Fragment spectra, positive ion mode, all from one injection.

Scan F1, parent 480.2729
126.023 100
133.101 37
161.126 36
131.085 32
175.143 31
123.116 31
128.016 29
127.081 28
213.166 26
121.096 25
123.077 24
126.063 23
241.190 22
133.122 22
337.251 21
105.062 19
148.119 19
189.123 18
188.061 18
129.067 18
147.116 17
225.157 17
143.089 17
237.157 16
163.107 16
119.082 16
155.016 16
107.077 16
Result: Low-mass fragments fit 133.122 C7H17O2+, 133.101 C10H13+, 119.082 C4H11N2O2+. RT 914 s.

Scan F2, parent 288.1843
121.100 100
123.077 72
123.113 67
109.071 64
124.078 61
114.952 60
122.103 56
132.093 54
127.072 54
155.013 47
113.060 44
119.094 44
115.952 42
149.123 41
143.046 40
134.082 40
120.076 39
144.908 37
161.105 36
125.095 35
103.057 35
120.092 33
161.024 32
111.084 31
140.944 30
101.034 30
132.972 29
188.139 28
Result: Not annotated. RT 877 s.

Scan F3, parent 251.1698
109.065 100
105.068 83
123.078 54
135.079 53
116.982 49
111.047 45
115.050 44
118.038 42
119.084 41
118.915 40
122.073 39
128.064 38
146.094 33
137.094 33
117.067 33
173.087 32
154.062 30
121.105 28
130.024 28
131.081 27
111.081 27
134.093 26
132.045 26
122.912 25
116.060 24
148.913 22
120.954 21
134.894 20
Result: Low-mass fragments fit 131.081 C5H11N2O2+. RT 891 s.

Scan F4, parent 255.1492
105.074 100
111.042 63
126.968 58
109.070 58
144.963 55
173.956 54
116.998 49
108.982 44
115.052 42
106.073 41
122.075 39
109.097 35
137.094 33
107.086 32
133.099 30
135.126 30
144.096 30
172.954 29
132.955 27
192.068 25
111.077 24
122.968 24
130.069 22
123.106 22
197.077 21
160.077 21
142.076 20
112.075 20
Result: Mass differences fit C5H8O4 to 123.106. Low-mass fragments fit 107.086 C8H11+. RT 919 s.

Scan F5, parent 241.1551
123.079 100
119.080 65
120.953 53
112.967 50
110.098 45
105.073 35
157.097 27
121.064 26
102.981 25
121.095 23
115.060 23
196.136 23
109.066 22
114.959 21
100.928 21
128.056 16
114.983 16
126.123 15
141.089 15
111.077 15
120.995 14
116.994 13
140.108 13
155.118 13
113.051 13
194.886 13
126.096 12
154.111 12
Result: Tentative composition C12H21N2O3+. A better scan would help confirm this. Much of the strong signal is not assigned to this ion. RT 886 s.

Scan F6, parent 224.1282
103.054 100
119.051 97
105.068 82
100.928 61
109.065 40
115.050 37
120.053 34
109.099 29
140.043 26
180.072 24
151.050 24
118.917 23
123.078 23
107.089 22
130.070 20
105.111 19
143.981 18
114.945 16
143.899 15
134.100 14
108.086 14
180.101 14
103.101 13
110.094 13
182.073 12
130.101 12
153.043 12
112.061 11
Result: Fragment formulas: 109.065 C7H9O+, 103.054 C8H7+. Composition C12H18NO3+; not identified further. Much of the strong signal is not assigned to this ion. RT 912 s.

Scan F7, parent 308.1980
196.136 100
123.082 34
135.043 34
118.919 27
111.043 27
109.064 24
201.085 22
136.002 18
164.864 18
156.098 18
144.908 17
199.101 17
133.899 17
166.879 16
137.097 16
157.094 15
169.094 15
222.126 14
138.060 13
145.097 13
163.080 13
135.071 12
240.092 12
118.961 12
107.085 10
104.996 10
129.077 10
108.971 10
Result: Low-mass fragments fit 145.097 C6H13N2O2+, 137.097 C9H13O+. RT 876 s.

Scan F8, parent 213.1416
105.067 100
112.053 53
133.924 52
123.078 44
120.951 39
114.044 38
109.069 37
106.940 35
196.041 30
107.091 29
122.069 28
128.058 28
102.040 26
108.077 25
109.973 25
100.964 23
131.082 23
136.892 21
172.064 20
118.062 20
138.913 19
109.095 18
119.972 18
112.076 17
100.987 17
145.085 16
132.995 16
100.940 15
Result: No annotation. RT 887 s.

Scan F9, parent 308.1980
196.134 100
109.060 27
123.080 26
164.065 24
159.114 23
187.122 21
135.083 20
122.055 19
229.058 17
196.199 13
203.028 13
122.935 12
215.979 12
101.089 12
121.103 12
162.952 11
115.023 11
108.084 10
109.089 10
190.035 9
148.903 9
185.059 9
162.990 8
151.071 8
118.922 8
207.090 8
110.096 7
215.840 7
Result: Tentative composition C16H26N3O3+. A better scan would help confirm this. Estimated probability 0.56. RT 904 s.

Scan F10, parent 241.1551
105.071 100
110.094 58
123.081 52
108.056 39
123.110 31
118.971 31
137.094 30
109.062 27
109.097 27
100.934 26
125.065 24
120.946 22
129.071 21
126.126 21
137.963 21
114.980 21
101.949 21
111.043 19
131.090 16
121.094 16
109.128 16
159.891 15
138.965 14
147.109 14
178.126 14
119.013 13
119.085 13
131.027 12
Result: Tentative composition C12H21N2O3+. A better scan would help confirm this. Much of the strong signal is not assigned to this ion. RT 917 s.

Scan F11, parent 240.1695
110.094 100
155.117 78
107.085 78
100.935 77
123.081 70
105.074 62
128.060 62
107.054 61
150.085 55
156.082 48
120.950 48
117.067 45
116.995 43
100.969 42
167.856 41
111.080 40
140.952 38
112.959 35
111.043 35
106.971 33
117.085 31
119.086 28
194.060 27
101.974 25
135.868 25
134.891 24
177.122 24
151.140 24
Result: Low-mass fragments fit 119.086 C9H11+, 107.085 C8H11+. RT 901 s.

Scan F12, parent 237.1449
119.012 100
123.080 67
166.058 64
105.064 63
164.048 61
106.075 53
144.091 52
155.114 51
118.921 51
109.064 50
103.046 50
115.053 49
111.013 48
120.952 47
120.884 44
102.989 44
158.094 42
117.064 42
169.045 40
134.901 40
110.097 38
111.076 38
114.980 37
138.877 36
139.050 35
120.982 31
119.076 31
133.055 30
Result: Not annotated. RT 890 s.

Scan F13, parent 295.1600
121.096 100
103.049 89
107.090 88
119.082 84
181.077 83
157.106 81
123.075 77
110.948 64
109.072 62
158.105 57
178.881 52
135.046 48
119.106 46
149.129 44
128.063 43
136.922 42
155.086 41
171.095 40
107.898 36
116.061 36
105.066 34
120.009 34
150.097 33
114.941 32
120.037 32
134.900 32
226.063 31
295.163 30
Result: Low-mass fragments fit 149.129 C6H17N2O2+, 105.066 C3H9N2O2+. RT 920 s.

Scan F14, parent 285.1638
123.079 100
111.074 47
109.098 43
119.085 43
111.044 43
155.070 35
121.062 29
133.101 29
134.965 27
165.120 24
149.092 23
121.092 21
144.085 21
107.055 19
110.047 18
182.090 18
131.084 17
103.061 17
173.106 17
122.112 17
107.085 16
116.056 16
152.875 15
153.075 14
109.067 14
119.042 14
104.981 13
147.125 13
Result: Low-mass fragments fit 149.092 C5H13N2O3+, 133.101 C10H13+, 111.044 C6H7O2+. RT 874 s.

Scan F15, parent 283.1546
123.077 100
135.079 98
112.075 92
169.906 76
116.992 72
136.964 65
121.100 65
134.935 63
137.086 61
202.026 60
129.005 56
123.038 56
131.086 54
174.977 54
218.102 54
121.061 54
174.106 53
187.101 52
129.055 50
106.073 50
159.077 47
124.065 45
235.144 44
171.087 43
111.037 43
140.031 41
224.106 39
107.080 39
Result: Tentative composition C15H23O5+. A better scan would help confirm this. Much of the strong signal is not assigned to this ion. RT 878 s.

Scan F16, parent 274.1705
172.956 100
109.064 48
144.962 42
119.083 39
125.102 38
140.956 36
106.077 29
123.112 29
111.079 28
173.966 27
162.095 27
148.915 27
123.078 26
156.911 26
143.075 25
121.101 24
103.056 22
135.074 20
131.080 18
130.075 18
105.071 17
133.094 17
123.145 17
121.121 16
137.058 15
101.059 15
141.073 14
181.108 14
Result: No annotation. RT 921 s.

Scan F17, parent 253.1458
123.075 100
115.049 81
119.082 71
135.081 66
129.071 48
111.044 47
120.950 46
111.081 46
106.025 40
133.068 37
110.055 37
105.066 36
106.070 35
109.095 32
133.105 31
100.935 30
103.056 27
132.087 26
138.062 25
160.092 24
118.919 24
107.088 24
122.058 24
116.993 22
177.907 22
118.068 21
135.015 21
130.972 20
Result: Mass differences fit C6H10O4 to 107.088. RT 896 s.

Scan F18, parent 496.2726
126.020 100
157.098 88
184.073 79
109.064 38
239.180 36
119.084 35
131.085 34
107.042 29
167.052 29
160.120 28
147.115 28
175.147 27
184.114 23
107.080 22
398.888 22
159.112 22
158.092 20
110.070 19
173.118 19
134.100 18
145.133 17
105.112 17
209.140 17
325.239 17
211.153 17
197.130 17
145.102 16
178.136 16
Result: Low-mass fragments fit 173.118 C9H17O3+, 145.102 C11H13+, 131.085 C10H11+. RT 918 s.

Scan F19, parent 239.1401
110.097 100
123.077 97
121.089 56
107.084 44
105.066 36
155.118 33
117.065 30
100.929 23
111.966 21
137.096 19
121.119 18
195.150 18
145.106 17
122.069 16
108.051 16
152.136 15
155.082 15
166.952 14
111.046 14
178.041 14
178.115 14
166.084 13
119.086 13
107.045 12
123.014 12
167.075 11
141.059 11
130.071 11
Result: Mass differences fit CO2 to 195.150, C5H7NO3 to 110.097. Low-mass fragments fit 137.096 C9H13O+, 110.097 C7H12N+, 105.066 C3H9N2O2+. RT 870 s.

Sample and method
Listed for the study as a whole: rat, mouse
Mass spectrometer: 6530 QTOF/MS
Preparation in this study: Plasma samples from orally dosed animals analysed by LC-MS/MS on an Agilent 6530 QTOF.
Sample: time: 2 h; material: plasma
Title: sildenafil oral dosing in vivo data at rat, mouse
